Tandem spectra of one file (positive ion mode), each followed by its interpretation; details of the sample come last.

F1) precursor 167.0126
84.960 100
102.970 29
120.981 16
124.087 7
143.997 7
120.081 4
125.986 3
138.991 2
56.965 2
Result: Likely inorganic or metal-containing ion. Estimated probability 0.80. RT 4.0 min.

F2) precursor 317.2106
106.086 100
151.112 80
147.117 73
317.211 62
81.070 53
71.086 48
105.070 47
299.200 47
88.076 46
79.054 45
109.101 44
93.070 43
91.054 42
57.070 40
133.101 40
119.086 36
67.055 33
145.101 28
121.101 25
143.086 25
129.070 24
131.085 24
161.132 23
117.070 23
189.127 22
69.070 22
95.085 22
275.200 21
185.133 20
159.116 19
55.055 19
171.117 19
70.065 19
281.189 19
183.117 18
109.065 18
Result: Precursor loses H2O to 299.200, 2 H2O to 281.189, C2H2O to 275.200. By mass alone: 171.117 C13H15+, 161.132 C12H17+, 159.116 C12H15+, 151.112 C10H15O+, 147.117 C11H15+, 145.101 C11H13+, 143.086 C11H11+, 133.101 C10H13+, 131.085 C10H11+, 129.070 C10H9+, 121.101 C9H13+, 119.086 C9H11+, 117.070 C9H9+, 109.101 C8H13+, 106.086 C4H12NO2+, 105.070 C8H9+, 95.085 C7H11+, 93.070 C7H9+, 91.054 C7H7+, 88.076 C4H10NO+, 81.070 C6H9+, 79.054 C6H7+, 71.086 C5H11+, 70.065 C4H8N+, 69.070 C5H9+, 67.055 C5H7+, 57.070 C4H9+, 55.055 C4H7+. Possible markers: 91.054 (benzyl or tropylium), 70.065 (proline immonium). RT 4.0 min.

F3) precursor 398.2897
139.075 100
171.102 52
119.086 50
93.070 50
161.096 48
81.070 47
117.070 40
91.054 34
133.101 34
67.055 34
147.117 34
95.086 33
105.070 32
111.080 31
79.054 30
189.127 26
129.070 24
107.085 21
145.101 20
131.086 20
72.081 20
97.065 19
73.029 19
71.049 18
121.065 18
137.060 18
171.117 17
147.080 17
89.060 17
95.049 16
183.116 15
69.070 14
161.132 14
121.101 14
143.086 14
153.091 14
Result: Likely formula C22H36O5 ([M+NH4]+, ion C22H40NO5+). Estimated probability 0.85. RT 4.0 min.
Peaks:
- 189.127 C13H17O+
- 183.116 C14H15+
- 171.117 C13H15+
- 171.102 C9H15O3+
- 161.132 C12H17+
- 161.096 C11H13O+
- 153.091 C9H13O2+
- 147.117 C11H15+
- 147.080 C10H11O+
- 145.101 C11H13+
- 143.086 C11H11+
- 139.075 C8H11O2+
- 137.060 C8H9O2+
- 133.101 C10H13+
- 131.086 C10H11+
- 129.070 C10H9+
- 121.101 C9H13+
- 121.065 C8H9O+
- 119.086 C9H11+
- 117.070 C9H9+
- 111.080 C7H11O+
- 107.085 C8H11+
- 105.070 C8H9+
- 97.065 C6H9O+
- 95.086 C7H11+
- 95.049 C6H7O+
- 93.070 C7H9+
- 91.054 C7H7+
- 81.070 C6H9+
- 79.054 C6H7+
- 73.029 C3H5O2+
- 71.049 C4H7O+
- 69.070 C5H9+
- 67.055 C5H7+

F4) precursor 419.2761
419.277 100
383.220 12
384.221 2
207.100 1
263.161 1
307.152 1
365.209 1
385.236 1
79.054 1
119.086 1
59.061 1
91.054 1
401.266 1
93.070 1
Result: Composition C23H40NaO5+; not identified further. A better scan would help confirm this. RT 4.0 min.

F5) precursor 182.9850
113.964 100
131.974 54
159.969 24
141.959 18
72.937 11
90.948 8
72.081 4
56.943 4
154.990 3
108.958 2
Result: Likely inorganic or metal-containing ion. Estimated probability 0.80. RT 4.1 min.

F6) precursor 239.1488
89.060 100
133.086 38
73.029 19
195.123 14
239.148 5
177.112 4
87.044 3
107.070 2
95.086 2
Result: [M+H]+ of C10H22O6, probably pentaethylene glycol, OCCOCCOCCOCCOCCO. Class: Organooxygen compounds. Estimated probability 0.87. RT 4.1 min.
Peaks:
- 239.148 C10H23O6+ (precursor)
- 195.123 C8H19O5+
- 133.086 C6H13O3+
- 89.060 C4H9O2+
- 73.029 C3H5O2+
Structure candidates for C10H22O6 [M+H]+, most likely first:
- pentaethylene glycol, OCCOCCOCCOCCOCCO: 0.87
- not listed: 0.13

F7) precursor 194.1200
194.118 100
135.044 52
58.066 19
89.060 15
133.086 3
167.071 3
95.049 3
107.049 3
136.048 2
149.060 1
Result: Likely formula C11H15NO2 ([M+H]+, ion C11H16NO2+). Estimated probability 0.82. RT 4.1 min.
Peaks:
- 194.118 C11H16NO2+ (precursor)
- 135.044 C8H7O2+
- 107.049 C7H7O+
- 95.049 C6H7O+
- 58.066 C3H8N+
Structure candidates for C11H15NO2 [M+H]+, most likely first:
- Butyl 4-aminobenzoate, CCCCOC(=O)c1ccc(N)cc1: 0.20
- pentyl pyridine-4-carboxylate, CCCCCOC(=O)c1ccncc1: 0.04
- not listed: 0.76

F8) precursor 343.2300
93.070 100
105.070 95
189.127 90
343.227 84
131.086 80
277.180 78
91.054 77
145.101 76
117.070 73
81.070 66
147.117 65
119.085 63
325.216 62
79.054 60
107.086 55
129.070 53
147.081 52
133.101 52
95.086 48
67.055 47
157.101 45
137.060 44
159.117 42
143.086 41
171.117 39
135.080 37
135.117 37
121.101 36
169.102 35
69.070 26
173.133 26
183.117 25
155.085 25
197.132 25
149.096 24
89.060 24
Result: By mass alone: 143.086 C11H11+, 135.117 C10H15+, 135.080 C9H11O+, 133.101 C10H13+, 131.086 C10H11+, 129.070 C10H9+, 121.101 C9H13+, 119.085 C9H11+, 117.070 C9H9+, 107.086 C8H11+, 105.070 C8H9+, 95.086 C7H11+, 93.070 C7H9+, 91.054 C7H7+, 89.060 C4H9O2+, 81.070 C6H9+, 79.054 C6H7+, 69.070 C5H9+, 67.055 C5H7+. Possible markers: 91.054 (benzyl or tropylium), 89.060 (polyethylene glycol unit). Formula candidates: C19H35O3S+ (score 0.36, explains 84%). RT 4.1 min.

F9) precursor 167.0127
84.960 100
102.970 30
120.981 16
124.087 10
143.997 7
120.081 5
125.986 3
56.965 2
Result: Likely inorganic or metal-containing ion. Estimated probability 0.80. RT 4.2 min.

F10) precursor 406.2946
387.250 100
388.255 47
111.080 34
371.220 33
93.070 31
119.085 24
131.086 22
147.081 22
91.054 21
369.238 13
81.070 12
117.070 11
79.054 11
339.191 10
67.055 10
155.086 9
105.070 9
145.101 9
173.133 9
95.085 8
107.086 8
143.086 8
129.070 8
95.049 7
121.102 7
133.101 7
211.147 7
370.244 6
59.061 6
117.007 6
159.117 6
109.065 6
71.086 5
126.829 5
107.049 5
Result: Ion formula probably C24H40NO4+. RT 4.2 min.

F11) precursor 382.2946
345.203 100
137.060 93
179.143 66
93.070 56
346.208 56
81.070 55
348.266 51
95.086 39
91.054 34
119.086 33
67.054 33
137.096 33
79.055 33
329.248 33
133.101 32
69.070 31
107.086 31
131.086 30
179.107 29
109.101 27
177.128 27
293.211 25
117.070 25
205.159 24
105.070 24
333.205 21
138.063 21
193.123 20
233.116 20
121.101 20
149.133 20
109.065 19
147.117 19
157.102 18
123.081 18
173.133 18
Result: Ion formula probably C22H40NO4+. Estimated probability 0.86. RT 4.3 min.
Peaks:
- 348.266 C22H36O3+•
- 329.248 C22H33O2+
- 293.211 C18H29O3+
- 205.159 C14H21O+
- 193.123 C12H17O2+
- 179.143 C12H19O+
- 179.107 C11H15O2+
- 177.128 C12H17O+
- 173.133 C13H17+
- 157.102 C12H13+
- 149.133 C11H17+
- 147.117 C11H15+
- 137.096 C9H13O+
- 137.060 C8H9O2+
- 133.101 C10H13+
- 131.086 C10H11+
- 123.081 C8H11O+
- 121.101 C9H13+
- 119.086 C9H11+
- 117.070 C9H9+
- 109.101 C8H13+
- 109.065 C7H9O+
- 107.086 C8H11+
- 105.070 C8H9+
- 95.086 C7H11+
- 93.070 C7H9+
- 91.054 C7H7+
- 81.070 C6H9+
- 79.055 C6H7+
- 69.070 C5H9+
- 67.054 C5H7+

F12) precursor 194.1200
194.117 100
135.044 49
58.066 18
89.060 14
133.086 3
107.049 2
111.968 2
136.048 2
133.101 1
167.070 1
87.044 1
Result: Likely formula C11H15NO2 ([M+H]+, ion C11H16NO2+). Estimated probability 0.83. RT 4.3 min.
Peaks:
- 194.117 C11H16NO2+ (precursor)
- 135.044 C8H7O2+
- 107.049 C7H7O+
- 58.066 C3H8N+
Structure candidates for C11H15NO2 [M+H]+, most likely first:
- Butyl 4-aminobenzoate, CCCCOC(=O)c1ccc(N)cc1: 0.20
- pentyl pyridine-4-carboxylate, CCCCCOC(=O)c1ccncc1: 0.04
- not listed: 0.76

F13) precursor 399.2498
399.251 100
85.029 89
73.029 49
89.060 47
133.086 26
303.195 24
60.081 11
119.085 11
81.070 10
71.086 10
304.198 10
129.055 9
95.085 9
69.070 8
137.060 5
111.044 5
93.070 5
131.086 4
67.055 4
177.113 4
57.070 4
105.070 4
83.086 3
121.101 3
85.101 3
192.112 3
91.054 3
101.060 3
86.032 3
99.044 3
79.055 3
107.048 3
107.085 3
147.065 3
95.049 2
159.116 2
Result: [M+H]+ of C18H39O7P, probably Tri(butoxyethyl)phosphate, CCCCOCCOP(=O)(OCCOCCCC)OCCOCCCC. A better scan would help confirm this. Estimated probability 0.74. RT 4.3 min.
Peaks:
- 399.251 C18H40O7P+ (precursor)
- 177.113 C8H17O4+
- 137.060 C8H9O2+
- 133.086 C6H13O3+
- 131.086 C10H11+
- 129.055 C6H9O3+
- 119.085 C9H11+
- 111.044 C6H7O2+
- 105.070 C8H9+
- 95.085 C7H11+
- 93.070 C7H9+
- 89.060 C4H9O2+
- 85.029 C4H5O2+
- 81.070 C6H9+
- 73.029 C3H5O2+
- 71.086 C5H11+
- 69.070 C5H9+
- 67.055 C5H7+
- 57.070 C4H9+
Structure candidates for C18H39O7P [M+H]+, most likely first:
- Tri(butoxyethyl)phosphate, CCCCOCCOP(=O)(OCCOCCCC)OCCOCCCC: 0.74
- not listed: 0.26

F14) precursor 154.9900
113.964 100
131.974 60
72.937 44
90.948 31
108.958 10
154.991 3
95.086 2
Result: Likely inorganic or metal-containing ion. Estimated probability 0.80. RT 4.3 min.

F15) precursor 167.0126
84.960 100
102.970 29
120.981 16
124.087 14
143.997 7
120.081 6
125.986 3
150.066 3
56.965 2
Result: Likely inorganic or metal-containing ion. Estimated probability 0.80. RT 4.4 min.

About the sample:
Source given for the study: environmental samples
MS platform: Q Exactive
Preparation in this study: C18 reversed-phase UHPLC on a Thermo Q Exactive, positive-mode data-dependent LC-MS/MS.
Study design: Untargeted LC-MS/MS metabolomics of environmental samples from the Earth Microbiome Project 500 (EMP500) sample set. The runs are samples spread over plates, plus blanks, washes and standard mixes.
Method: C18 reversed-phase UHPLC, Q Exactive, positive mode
Data set: EMP 500 Metabolomics
Accession: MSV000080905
